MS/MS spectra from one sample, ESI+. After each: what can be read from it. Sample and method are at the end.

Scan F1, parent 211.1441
165.055 = 1000, 211.144 = 703 <precursor>, 70.066 = 624 <C4H8N+ loss of C7H11NO2>, 86.097 = 552 <C5H12N+ loss of C6H7NO2>, 141.102 = 482 <C7H13N2O+ loss of C4H6O>, 85.040 = 258 <C3H5N2O+ loss of C8H14O>, 137.060 = 256 <C8H9O2+ loss of C3H10N2>, 113.107 = 212 <C6H13N2+ loss of C5H6O2>, 193.049 = 204, 98.060 = 155 <C5H8NO+ loss of C6H11NO>, 183.149 = 145 <C10H19N2O+ loss of CO>, 144.961 = 133, 113.034 = 129 <C4H5N2O2+ loss of C7H14>, 116.966 = 129, 169.097 = 128 <C8H13N2O2+ loss of C3H6>, 147.043 = 103, 121.065 = 77 <C8H9O+ loss of C3H10N2O>, 114.091 = 76 <C6H12NO+ loss of C5H7NO>, 55.018 = 50 <C3H3O+ loss of C8H16N2O>, 91.055 = 50 <C7H7+ loss of C4H12N2O2>
Result: Ion C11H19N2O2+, likely [M+H]+ of C11H18N2O2; structure open. Class: Carboxylic acids and derivatives. Observed at 50 s.
Possible structures for C11H18N2O2 [M+H]+ (probability): Cyclo(proline-leucine), CC(C)CC1NC(=O)C2CCCN2C1=O (0.22); other (0.78)

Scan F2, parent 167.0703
167.070 = 1000 <precursor>, 149.023 = 473, 121.065 = 318 <C8H9O+ loss of CH2O2>, 149.059 = 254 <C9H9O2+ loss of H2O>, 93.070 = 233 <C7H9+ loss of C2H2O3>, 125.060 = 185 <C7H9O2+ loss of C2H2O>, 121.076 = 167, 97.065 = 158 <C6H9O+ loss of C3H2O2>, 123.044 = 155 <C7H7O2+ loss of C2H4O>, 149.071 = 153, 139.123 = 146, 79.055 = 143 <C6H7+ loss of C3H4O3>, 97.029 = 129 <C5H5O2+ loss of C4H6O>, 139.075 = 108 <C8H11O2+ loss of CO>, 111.080 = 107 <C7H11O+ loss of C2O2>, 81.034 = 97 <C5H5O+ loss of C4H6O2>, 121.028 = 87 <C7H5O2+ loss of C2H6O>, 69.034 = 86 <C4H5O+ loss of C5H6O2>, 122.068 = 82, 91.055 = 81 <C7H7+ loss of C2H4O3>, 95.050 = 80 <C6H7O+ loss of C3H4O2>, 55.018 = 80 <C3H3O+ loss of C6H8O2>, 67.055 = 79 <C5H7+ loss of C4H4O3>, 109.029 = 72 <C6H5O2+ loss of C3H6O>, 115.970 = 71, 107.049 = 64 <C7H7O+ loss of C2H4O2>, 165.094 = 54
Result: The ion is C9H11O3+. Observed at 52 s.

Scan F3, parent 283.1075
283.107 = 1000 <precursor>, 211.086 = 772 <C13H11N2O+ loss of C3H4O2>, 239.081 = 663 <C14H11N2O2+ loss of C2H4O>, 185.071 = 226 <C11H9N2O+ loss of C5H6O2>, 268.973 = 150, 247.086 = 119 <C16H11N2O+ loss of 2 H2O>, 235.086 = 99 <C15H11N2O+ loss of CH4O2>, 265.097 = 93 <C16H13N2O2+ loss of H2O>, 213.066 = 71 <C12H9N2O2+ loss of C4H6O>, 223.086 = 55 <C14H11N2O+ loss of C2H4O2>, 91.058 = 49, 222.078 = 37
Result: Ion C16H15N2O3+, likely [M+H]+ of C16H14N2O3; structure open. Observed at 53 s.

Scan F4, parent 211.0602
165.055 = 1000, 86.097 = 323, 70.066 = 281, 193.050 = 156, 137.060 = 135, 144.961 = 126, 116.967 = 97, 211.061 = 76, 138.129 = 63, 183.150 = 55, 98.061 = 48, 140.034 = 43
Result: Losses from the precursor: H2O to 193.050, CH2O2 to 165.055, C2H2O3 to 137.060. Fragments with one fitting formula: 137.060 C8H9O2+. Observed at 69 s.

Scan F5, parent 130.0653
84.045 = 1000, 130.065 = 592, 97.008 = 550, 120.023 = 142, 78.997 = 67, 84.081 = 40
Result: Best ion formula, uncertain: C9H8N+. Some main peaks are unassigned, so the spectrum may be mixed. Observed at 71 s.

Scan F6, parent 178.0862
160.076 = 1000 <C10H10NO+ loss of H2O>, 88.022 = 589, 178.086 = 510 <precursor>, 136.076 = 477 <C8H10NO+ loss of C2H2O>, 132.081 = 252 <C9H10N+ loss of CH2O2>, 118.065 = 118 <C8H8N+ loss of C2H4O2>, 132.045 = 105 <C8H6NO+ loss of C2H6O>, 172.992 = 70, 161.059 = 63, 133.065 = 61 <C9H9O+ loss of CH3NO>, 108.044 = 56 <C6H6NO+ loss of C4H6O>, 108.081 = 55 <C7H10N+ loss of C3H2O2>, 90.106 = 46
Result: Ion C10H12NO2+, likely [M+H]+ of C10H11NO2; structure open. This scan alone may not settle the call. Observed at 94 s.

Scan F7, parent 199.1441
140.047 = 1000, 74.097 = 739 <C4H12N+ loss of C6H7NO2>, 72.081 = 538 <C4H10N+ loss of C6H9NO2>, 126.128 = 296 <C8H16N+ loss of C2H3NO2>, 100.076 = 252 <C5H10NO+ loss of C5H9NO>, 95.050 = 239 <C6H7O+ loss of C4H12N2O>, 199.144 = 181 <precursor>, 123.044 = 152, 171.149 = 148 <C9H19N2O+ loss of CO>, 155.070 = 128, 125.071 = 98 <C6H9N2O+ loss of C4H10O>, 194.944 = 73, 154.123 = 70 <C9H16NO+ loss of CH3NO>, 181.049 = 59, 83.086 = 48 <C6H11+ loss of C4H8N2O2>
Result: The ion is C10H19N2O2+. Observed at 101 s.
Possible structures for C10H18N2O2 [M+H]+ (probability): 3,6-Diisopropylpiperazine-2,5-dione, CC(C)C1NC(=O)C(C(C)C)NC1=O (0.16); other (0.84)

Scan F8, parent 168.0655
150.055 = 1000 <C8H8NO2+ loss of H2O>, 94.065 = 197 <C6H8N+ loss of C2H2O3>, 108.045 = 197 <C6H6NO+ loss of C2H4O2>, 116.966 = 130, 139.982 = 110, 168.066 = 99 <precursor>, 122.060 = 90 <C7H8NO+ loss of CH2O2>, 140.071 = 48 <C7H10NO2+ loss of CO>
Result: Ion C8H10NO3+, likely [M+H]+ of C8H9NO3; structure open. Observed at 102 s.

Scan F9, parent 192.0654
192.065 = 1000 <precursor>, 146.060 = 524 <C9H8NO+ loss of CH2O2>, 164.071 = 237 <C9H10NO2+ loss of CO>, 150.055 = 188 <C8H8NO2+ loss of C2H2O>, 174.091 = 186, 146.096 = 177, 164.107 = 147, 174.055 = 114 <C10H8NO2+ loss of H2O>, 150.091 = 97, 91.055 = 76 <C7H7+ loss of C3H3NO3>, 168.977 = 62, 178.114 = 62, 53.981 = 57, 82.102 = 49
Result: Ion C10H10NO3+, likely [M+H]+ of C10H9NO3; structure open. Observed at 105 s.

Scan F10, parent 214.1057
196.095 = 1000 <C8H15NNaO3+ loss of H2O>, 214.105 = 205 <precursor>, 141.000 = 95, 70.066 = 54 <C4H8N+ loss of C4H9NaO4>, 186.073 = 46 <C6H13NNaO4+ loss of C2H4>, 95.049 = 44 <C6H7O+ loss of C2H10NNaO3>
Result: Ion C8H17NNaO4+, likely [M+Na]+ of C8H17NO4; structure open. Observed at 106 s.

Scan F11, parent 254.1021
81.034 = 1000 <C5H5O+ loss of C7H11NO4>, 188.070 = 672 <C11H10NO2+ loss of CH6O3>, 206.081 = 340 <C11H12NO3+ loss of CH4O2>, 172.075 = 286 <C11H10NO+ loss of CH6O4>, 254.102 = 265 <precursor>, 190.086 = 260 <C11H12NO2+ loss of CH2O2 + H2O>, 218.081 = 231 <C12H12NO3+ loss of 2 H2O>, 221.139 = 231, 108.045 = 226 <C6H6NO+ loss of C6H10O4>, 164.071 = 222 <C9H10NO2+ loss of C3H6O3>, 160.076 = 157 <C10H10NO+ loss of C2H6O4>, 162.055 = 136 <C9H8NO2+ loss of C3H8O3>, 138.056 = 135 <C7H8NO2+ loss of C5H8O3>, 226.004 = 134, 94.066 = 133 <C6H8N+ loss of C6H8O5>, 134.060 = 129 <C8H8NO+ loss of C4H8O4>, 61.029 = 118 <C2H5O2+ loss of C10H11NO3>, 136.075 = 112 <C8H10NO+ loss of C4H6O4>, 162.091 = 109 <C10H12NO+ loss of C2H4O4>, 208.097 = 106 <C11H14NO3+ loss of CH2O2>, 236.091 = 102 <C12H14NO4+ loss of H2O>, 146.059 = 93 <C9H8NO+ loss of C3H8O4>, 148.076 = 88 <C9H10NO+ loss of C3H6O4>, 122.060 = 84 <C7H8NO+ loss of C5H8O4>, 176.070 = 82, 178.086 = 78, 209.001 = 68, 55.935 = 66
Result: Ion C12H16NO5+, likely [M+H]+ of C12H15NO5; structure open. Observed at 108 s.
Possible structures for C12H15NO5 [M+H]+ (probability): O=Cc1ccc2n1CC1(CC(O)C(CO)O1)OC2 (0.27); O=Cc1ccc2n1CC1(CC(O)C(O)CO1)OC2 (0.15); O=Cc1ccc2n1CC1(CC2)OC(O)C(CO)O1 (0.05); other (0.53)

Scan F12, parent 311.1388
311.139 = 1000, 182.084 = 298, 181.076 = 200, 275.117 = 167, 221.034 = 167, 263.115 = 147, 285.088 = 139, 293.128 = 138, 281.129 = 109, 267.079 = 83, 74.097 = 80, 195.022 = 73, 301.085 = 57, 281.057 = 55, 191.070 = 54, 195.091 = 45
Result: The ion is C18H19N2O3+. Observed at 110 s.

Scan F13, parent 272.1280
226.122 = 1000 <C15H16NO+ loss of CH2O2>, 272.128 = 272 <precursor>, 254.117 = 166 <C16H16NO2+ loss of H2O>, 224.285 = 46
Result: Ion C16H18NO3+, likely [M+H]+ of C16H17NO3; structure open. Observed at 111 s.

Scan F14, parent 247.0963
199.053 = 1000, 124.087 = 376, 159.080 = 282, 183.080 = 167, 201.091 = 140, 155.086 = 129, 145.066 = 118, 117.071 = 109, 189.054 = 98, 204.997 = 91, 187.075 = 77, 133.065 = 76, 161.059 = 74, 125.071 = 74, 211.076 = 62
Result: Ion C14H15O4+, likely [M+H]+ of C14H14O4; structure open. Some main peaks are unassigned, so the spectrum may be mixed. Observed at 112 s.

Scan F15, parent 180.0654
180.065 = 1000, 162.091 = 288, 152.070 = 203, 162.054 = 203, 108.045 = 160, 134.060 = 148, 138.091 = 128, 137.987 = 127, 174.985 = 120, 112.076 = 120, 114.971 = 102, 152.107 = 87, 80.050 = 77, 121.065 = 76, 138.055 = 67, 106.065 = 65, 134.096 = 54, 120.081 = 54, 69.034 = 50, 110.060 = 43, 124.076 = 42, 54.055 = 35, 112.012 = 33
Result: Best ion formula, uncertain: C9H10NO3+. Observed at 113 s.

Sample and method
Listed for the study as a whole: Botrytis cinerea, Bacillus subtilis
Acquired on: Q Exactive HF
Method: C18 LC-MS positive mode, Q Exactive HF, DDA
Data set: Botrytis-Bacillus - Interaction
Keywords: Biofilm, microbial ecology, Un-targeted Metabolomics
